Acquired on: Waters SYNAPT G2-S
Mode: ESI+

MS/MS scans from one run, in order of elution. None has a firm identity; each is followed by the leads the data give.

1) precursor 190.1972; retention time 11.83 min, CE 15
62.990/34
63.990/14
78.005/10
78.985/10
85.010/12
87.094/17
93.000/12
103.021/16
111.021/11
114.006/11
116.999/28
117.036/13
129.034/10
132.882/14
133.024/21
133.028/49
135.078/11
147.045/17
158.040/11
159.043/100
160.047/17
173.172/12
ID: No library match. No confident formula. Neutral losses: NH3 to 173.172.

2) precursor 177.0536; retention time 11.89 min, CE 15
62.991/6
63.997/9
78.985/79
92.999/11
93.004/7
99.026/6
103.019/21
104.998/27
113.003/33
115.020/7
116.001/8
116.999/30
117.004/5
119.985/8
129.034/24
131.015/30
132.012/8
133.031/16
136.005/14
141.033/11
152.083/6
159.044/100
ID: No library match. No confident formula. Neutral losses: H2O to 159.044, 2 H2O to 141.033.

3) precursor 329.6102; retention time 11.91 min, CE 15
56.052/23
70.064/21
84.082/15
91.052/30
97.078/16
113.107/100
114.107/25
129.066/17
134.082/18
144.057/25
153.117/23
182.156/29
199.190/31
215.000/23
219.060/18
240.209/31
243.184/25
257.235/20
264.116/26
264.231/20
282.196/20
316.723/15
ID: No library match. No confident formula. The spectrum may be mixed.

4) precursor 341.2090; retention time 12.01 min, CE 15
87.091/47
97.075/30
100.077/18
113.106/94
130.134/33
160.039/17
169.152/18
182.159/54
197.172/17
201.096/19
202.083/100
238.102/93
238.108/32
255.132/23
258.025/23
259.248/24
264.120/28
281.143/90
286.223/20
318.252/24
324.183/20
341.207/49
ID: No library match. No confident formula. Neutral losses: NH3 to 324.183.

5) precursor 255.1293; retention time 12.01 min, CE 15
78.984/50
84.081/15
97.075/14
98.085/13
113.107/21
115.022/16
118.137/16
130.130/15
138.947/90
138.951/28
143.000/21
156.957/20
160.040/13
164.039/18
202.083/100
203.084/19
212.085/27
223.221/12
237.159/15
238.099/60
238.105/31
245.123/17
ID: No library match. No confident formula.

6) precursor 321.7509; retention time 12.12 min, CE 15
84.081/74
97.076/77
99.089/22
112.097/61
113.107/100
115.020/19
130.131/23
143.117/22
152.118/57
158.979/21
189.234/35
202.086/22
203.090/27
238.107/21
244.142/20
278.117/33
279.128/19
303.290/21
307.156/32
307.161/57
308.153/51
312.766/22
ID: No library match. No confident formula. The spectrum may be mixed.

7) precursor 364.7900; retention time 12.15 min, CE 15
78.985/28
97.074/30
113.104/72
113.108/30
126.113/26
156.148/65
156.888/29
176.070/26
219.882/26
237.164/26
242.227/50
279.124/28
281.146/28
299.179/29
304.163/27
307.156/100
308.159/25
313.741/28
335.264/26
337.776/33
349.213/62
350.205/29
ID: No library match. No confident formula. Neutral losses: HCN to 337.776. The spectrum may be mixed.

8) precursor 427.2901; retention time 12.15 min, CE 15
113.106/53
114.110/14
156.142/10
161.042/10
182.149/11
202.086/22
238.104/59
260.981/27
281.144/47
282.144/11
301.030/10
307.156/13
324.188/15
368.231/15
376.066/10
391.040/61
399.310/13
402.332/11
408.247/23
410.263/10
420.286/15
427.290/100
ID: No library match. No confident formula. Neutral losses: NH3 to 410.263.

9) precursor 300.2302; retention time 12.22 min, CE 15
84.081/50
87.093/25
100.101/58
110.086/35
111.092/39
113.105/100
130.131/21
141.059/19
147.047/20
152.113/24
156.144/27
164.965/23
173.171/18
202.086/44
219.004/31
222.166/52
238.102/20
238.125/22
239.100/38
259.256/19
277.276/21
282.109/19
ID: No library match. No confident formula. The spectrum may be mixed.

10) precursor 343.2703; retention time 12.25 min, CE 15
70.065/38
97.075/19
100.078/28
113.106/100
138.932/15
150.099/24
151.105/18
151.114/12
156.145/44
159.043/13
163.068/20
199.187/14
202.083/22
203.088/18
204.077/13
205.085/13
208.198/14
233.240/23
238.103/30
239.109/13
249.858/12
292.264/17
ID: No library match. No confident formula. The spectrum may be mixed.

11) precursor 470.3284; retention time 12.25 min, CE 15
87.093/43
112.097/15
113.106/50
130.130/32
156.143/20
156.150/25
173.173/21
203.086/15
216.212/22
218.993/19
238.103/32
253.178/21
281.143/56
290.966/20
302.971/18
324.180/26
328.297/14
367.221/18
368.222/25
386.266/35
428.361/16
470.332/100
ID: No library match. No confident formula.

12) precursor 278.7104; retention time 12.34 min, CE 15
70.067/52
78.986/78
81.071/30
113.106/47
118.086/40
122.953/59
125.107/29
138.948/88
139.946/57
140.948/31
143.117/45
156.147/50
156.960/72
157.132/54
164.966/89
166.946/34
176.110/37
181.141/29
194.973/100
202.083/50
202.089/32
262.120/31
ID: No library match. No confident formula.

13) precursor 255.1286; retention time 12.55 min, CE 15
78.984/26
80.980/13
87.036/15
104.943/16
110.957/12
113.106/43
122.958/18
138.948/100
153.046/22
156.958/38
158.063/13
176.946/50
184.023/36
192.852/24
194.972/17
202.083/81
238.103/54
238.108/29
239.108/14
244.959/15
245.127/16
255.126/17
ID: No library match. No confident formula. Neutral losses: NH3 to 238.103.

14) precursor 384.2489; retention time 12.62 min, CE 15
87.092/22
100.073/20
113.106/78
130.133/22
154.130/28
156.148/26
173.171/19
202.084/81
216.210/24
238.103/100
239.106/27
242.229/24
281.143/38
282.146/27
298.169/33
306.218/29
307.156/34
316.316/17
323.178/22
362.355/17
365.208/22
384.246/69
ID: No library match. No confident formula.

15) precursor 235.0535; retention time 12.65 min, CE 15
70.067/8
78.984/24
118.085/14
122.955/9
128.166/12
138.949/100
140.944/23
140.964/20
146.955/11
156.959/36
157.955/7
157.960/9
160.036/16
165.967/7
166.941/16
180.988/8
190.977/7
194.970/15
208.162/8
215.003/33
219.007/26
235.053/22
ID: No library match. No confident formula.

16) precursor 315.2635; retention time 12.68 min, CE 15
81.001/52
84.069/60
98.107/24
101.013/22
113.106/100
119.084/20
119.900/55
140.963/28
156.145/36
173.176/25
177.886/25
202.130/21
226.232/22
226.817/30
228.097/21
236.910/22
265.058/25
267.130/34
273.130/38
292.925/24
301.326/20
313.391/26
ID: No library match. No confident formula. The spectrum may be mixed.

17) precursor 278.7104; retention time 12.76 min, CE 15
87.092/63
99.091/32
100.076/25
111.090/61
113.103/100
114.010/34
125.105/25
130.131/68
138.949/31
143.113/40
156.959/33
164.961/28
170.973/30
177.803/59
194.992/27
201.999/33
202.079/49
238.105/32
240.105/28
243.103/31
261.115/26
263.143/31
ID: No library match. No confident formula.

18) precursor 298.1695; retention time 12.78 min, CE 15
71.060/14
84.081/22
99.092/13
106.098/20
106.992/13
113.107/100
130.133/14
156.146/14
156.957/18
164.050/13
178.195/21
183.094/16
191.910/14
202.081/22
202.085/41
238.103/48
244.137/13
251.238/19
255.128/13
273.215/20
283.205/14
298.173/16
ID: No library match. No confident formula. Neutral losses: 3 H2O to 244.137.

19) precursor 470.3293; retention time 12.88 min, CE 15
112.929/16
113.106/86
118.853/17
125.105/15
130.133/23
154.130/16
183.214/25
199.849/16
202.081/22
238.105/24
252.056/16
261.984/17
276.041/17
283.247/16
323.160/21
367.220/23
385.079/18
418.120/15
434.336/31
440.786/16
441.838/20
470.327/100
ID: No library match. No confident formula.

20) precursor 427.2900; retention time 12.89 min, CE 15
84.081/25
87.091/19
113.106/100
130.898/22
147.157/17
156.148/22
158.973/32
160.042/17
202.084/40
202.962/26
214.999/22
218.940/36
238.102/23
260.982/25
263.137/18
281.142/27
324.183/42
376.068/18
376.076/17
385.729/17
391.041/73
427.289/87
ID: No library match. No confident formula. The spectrum may be mixed.

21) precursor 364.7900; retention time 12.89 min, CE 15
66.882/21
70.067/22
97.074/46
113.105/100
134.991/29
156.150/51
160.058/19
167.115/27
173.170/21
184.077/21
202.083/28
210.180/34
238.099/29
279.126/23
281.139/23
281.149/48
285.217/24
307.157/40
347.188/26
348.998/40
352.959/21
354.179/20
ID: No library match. No confident formula. The spectrum may be mixed.

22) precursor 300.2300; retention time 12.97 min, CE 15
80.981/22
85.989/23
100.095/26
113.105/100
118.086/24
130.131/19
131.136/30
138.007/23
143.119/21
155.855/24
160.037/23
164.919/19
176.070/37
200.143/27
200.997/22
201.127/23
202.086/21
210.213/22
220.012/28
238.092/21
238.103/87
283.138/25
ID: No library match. No confident formula. The spectrum may be mixed.
